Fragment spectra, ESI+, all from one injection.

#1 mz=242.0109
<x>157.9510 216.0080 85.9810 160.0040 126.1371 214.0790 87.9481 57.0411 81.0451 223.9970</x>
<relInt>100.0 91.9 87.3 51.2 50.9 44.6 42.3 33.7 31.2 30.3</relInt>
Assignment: Unassigned. RT = 3561 s

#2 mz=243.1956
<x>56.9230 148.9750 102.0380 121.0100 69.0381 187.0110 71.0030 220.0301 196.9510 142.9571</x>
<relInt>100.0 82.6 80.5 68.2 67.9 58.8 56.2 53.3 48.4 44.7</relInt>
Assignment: Tentative composition C14H27O3+. Another ion of the same compound would help confirm this. Some main peaks are unassigned, so the spectrum may be mixed. RT = 3555 s

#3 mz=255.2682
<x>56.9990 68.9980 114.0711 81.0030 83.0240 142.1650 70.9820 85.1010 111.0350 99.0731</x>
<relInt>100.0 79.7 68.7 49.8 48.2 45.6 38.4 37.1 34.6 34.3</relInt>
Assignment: Unassigned. RT = 3556 s

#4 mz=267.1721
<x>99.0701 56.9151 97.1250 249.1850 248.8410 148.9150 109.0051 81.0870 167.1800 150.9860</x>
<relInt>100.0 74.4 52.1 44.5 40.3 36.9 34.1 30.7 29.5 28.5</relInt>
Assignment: Tentative composition C12H28O4P+. Some main peaks are unassigned, so the spectrum may be mixed. RT = 3560 s

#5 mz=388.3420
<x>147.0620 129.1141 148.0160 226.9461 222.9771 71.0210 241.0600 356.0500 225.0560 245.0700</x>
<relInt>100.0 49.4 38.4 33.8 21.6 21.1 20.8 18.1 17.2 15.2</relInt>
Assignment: Tentative composition C22H46NO4+. Some main peaks are unassigned, so the spectrum may be mixed. RT = 3563 s

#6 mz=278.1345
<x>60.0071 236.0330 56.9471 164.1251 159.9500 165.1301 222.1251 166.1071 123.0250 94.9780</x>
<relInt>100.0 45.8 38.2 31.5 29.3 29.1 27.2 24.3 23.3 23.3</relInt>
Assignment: No annotation. RT = 3563 s

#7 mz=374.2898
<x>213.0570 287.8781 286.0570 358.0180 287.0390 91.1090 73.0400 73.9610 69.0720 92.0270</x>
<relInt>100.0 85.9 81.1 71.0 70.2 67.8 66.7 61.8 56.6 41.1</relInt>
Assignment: No annotation. RT = 3565 s

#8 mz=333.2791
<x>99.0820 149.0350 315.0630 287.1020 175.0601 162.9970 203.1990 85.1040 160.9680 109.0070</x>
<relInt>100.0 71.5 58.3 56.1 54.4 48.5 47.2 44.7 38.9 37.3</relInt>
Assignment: Tentative composition C22H37O2+. Some main peaks are unassigned, so the spectrum may be mixed. RT = 3556 s

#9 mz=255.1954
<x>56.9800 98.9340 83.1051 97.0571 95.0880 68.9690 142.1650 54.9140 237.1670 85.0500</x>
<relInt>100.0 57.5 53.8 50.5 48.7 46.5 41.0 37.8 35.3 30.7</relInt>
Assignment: Tentative composition C15H27O3+. Some main peaks are unassigned, so the spectrum may be mixed. RT = 3560 s

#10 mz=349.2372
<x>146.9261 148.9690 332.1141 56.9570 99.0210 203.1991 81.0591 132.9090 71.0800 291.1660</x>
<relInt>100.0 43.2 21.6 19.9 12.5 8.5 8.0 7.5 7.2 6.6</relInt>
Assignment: Tentative composition C21H33O4+. Some main peaks are unassigned, so the spectrum may be mixed. RT = 3566 s

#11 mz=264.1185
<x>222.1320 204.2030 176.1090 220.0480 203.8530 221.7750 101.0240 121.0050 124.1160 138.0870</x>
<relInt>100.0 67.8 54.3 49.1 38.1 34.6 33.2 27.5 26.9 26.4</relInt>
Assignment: Not annotated. RT = 3566 s

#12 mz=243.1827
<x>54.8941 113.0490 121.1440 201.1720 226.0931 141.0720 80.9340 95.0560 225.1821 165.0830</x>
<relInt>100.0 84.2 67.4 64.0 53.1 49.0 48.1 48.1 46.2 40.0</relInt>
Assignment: Precursor loses C2H2O to 201.1720. RT = 3566 s

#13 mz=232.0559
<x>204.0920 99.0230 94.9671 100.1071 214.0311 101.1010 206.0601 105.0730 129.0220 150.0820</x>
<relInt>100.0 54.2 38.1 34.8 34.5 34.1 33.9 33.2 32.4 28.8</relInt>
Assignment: Unassigned. RT = 3561 s

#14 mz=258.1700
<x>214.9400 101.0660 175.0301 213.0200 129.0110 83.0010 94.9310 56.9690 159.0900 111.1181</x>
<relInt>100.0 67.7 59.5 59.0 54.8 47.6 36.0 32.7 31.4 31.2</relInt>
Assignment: Tentative composition C13H24NO4+. Some main peaks are unassigned, so the spectrum may be mixed. RT = 3557 s

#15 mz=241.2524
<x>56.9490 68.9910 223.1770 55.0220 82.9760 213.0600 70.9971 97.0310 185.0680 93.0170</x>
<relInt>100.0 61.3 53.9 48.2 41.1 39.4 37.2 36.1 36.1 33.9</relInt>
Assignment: Unknown. RT = 3564 s

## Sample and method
Source: Homo sapiens
MS platform: Orbitrap Eclipse
Method: MS/MS in quadrupole linear ion trap
Material: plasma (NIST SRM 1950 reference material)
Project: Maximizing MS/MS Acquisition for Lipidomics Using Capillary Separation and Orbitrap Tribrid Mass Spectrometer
Tags: lipidomics, nanoLC, tribrid instrument
